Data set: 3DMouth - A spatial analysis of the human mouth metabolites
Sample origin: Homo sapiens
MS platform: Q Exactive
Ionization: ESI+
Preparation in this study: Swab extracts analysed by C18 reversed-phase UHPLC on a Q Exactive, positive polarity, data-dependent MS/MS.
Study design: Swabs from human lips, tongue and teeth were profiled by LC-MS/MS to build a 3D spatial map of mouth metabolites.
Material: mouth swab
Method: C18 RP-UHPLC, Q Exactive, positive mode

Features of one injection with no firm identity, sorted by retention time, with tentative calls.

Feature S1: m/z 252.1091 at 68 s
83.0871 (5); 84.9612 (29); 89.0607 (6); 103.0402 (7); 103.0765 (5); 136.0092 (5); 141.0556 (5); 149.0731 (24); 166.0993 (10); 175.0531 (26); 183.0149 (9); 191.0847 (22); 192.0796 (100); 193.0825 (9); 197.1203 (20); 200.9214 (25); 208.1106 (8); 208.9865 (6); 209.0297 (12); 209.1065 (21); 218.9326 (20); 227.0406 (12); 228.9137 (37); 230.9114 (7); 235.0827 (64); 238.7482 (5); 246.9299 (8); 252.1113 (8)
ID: Tentative composition C10H14N5O3+. A better scan would help confirm this. Some main peaks are unassigned, so the spectrum may be mixed.

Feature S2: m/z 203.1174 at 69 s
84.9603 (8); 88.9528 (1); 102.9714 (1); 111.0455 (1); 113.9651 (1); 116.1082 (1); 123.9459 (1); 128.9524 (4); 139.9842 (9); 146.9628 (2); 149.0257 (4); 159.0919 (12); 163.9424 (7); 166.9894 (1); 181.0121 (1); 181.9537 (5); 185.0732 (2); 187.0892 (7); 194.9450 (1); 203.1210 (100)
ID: Ion formula C12H15N2O+; adduct and structure open. A better scan would help confirm this.

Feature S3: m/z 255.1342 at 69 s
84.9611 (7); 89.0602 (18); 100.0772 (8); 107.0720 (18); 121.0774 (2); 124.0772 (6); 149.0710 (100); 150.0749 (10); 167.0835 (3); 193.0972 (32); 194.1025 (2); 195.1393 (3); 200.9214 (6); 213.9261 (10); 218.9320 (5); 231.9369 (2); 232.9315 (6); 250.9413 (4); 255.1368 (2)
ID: Tentatively Cc1ccc(NC(=O)OCCOCCO)cc1N or a related isomer (C12H18N2O4, [M+H]+). Class: Benzene and substituted derivatives.
Peak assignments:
  255.1368 = C12H19N2O4+ precursor
  193.0972 = C10H13N2O2+
  149.0710 = C8H9N2O+
  124.0772 = C7H10NO+
  107.0720 = C4H11O3+
  100.0772 = C5H10NO+
  89.0602 = C4H9O2+
Possible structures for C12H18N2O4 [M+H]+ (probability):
  Cc1ccc(NC(=O)OCCOCCO)cc1N, p=0.39
  Cc1ccc(N)cc1NC(=O)OCCOCCO, p=0.21
  Cc1c(N)cccc1NC(=O)OCCOCCO, p=0.15
  not listed, p=0.25

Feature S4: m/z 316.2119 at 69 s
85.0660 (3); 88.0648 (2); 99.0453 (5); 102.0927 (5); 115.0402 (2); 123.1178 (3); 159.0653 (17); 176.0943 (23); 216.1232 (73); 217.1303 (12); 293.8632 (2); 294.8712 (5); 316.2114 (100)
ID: Tentatively COC(=O)CCC(=O)OCCN1C(C)(C)CC(O)CC1(C)C (C16H29NO5, [M+H]+).
Peak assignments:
  316.2114 = C16H30NO5+ precursor
  216.1232 = C10H18NO4+
  159.0653 = C7H11O4+
  123.1178 = C9H15+
  102.0927 = C5H12NO+
  99.0453 = C5H7O2+
  85.0660 = C5H9O+
Possible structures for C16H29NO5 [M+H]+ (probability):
  COC(=O)CCC(=O)OCCN1C(C)(C)CC(O)CC1(C)C, p=0.64
  C=C(CC(=O)OC)OOCCN1C(C)(C)CC(O)CC1(C)C, p=0.06
  COC(=O)CCC(=O)OCCN1C(C)(C)CCC(O)C1(C)C, p=0.03
  not listed, p=0.27

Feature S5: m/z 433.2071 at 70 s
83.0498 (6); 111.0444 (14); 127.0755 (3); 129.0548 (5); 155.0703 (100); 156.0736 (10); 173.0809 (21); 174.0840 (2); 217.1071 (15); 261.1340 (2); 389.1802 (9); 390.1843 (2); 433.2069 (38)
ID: Tentatively 1,4,7,14,17,20-hexaoxacyclohexacosane-8,13,21,26-tetrone, O=C1CCCCC(=O)OCCOCCOC(=O)CCCCC(=O)OCCOCCO1 (C20H32O10, [M+H]+). Class: Carboxylic acids and derivatives.
Peak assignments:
  433.2069 = C20H33O10+ precursor
  389.1802 = C18H29O9+
  217.1071 = C10H17O5+
  173.0809 = C8H13O4+
  129.0548 = C6H9O3+
  111.0444 = C6H7O2+
  83.0498 = C5H7O+
Possible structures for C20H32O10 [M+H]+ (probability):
  1,4,7,14,17,20-hexaoxacyclohexacosane-8,13,21,26-tetrone, O=C1CCCCC(=O)OCCOCCOC(=O)CCCCC(=O)OCCOCCO1, p=0.67
  not listed, p=0.33

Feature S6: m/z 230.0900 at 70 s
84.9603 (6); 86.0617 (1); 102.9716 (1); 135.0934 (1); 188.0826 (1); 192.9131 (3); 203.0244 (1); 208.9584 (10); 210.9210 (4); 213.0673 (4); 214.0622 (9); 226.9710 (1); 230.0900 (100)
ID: Ion formula C10H13N3NaO2+; adduct and structure open. This ion alone may not settle the call.

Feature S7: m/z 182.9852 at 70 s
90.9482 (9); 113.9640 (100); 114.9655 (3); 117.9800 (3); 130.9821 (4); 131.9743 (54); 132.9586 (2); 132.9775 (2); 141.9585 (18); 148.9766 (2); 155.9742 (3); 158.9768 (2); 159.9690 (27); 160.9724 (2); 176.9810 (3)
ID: Likely inorganic or metal-containing ion.

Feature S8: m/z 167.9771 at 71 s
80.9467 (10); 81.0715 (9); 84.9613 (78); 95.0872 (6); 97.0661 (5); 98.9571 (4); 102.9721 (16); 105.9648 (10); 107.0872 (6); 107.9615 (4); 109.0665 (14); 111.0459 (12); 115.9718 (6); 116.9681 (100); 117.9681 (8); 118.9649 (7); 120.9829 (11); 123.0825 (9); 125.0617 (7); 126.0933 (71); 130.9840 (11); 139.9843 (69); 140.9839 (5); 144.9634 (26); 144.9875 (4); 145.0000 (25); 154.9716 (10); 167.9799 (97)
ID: Likely inorganic or metal-containing ion.

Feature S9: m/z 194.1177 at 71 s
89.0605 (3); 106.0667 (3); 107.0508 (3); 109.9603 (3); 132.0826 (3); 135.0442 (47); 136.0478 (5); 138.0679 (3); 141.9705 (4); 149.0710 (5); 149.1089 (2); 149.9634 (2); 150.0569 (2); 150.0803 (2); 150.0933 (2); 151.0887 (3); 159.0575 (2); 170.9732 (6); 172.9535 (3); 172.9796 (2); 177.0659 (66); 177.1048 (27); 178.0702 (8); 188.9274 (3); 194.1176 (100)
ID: Ion formula C11H16NO2+; adduct and structure open.

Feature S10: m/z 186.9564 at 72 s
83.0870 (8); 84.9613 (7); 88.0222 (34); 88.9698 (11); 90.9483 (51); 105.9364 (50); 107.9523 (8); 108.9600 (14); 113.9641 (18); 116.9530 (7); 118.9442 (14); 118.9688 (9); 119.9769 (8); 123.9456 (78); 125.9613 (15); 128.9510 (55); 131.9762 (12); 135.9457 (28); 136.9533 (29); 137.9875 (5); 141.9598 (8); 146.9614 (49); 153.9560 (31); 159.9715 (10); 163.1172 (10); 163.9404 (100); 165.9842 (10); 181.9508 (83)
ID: Likely inorganic or metal-containing ion.

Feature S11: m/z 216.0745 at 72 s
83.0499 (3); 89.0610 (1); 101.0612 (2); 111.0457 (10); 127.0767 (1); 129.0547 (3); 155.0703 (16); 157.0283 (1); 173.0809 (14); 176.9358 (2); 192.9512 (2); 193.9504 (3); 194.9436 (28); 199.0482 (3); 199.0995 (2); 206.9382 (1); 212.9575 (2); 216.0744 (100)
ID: Ion formula C9H11N3NaO2+; adduct and structure open. This ion alone may not settle the call.

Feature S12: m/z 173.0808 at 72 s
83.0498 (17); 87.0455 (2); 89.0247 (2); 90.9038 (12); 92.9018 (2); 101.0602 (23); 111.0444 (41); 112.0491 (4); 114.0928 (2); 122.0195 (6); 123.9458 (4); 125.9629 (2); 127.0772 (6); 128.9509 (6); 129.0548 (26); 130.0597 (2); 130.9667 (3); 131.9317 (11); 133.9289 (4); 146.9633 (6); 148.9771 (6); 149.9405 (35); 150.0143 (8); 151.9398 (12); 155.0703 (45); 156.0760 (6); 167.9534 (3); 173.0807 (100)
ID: Tentative composition C8H13O4+.
Peak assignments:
  173.0807 = C8H13O4+ precursor
  129.0548 = C6H9O3+
  127.0772 = C7H11O2+
  111.0444 = C6H7O2+
  101.0602 = C5H9O2+
  89.0247 = C3H5O3+
  87.0455 = C4H7O2+
  83.0498 = C5H7O+

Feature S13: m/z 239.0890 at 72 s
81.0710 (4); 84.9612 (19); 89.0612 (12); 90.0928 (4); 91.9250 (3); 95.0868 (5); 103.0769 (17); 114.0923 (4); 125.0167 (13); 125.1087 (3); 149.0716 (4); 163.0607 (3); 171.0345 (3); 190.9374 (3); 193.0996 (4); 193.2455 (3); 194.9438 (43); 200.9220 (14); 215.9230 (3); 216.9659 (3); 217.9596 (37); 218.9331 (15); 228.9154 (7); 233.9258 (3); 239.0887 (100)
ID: Tentative composition C10H16NaO5+. This ion alone may not settle the call.

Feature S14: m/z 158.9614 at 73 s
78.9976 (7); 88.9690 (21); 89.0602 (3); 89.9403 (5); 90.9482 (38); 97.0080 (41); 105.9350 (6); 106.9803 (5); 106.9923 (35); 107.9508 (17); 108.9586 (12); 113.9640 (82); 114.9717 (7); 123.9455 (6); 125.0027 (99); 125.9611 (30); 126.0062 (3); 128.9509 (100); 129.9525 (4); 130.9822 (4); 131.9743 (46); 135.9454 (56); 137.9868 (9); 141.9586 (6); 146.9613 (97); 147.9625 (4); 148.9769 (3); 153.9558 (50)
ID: Likely inorganic or metal-containing ion.

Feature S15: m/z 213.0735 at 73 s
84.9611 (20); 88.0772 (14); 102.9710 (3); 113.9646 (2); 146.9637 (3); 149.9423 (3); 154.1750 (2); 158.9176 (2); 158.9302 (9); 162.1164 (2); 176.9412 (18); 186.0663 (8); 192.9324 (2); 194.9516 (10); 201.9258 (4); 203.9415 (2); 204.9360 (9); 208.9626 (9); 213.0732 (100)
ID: Tentative composition C8H14NaO5+. A better scan would help confirm this.
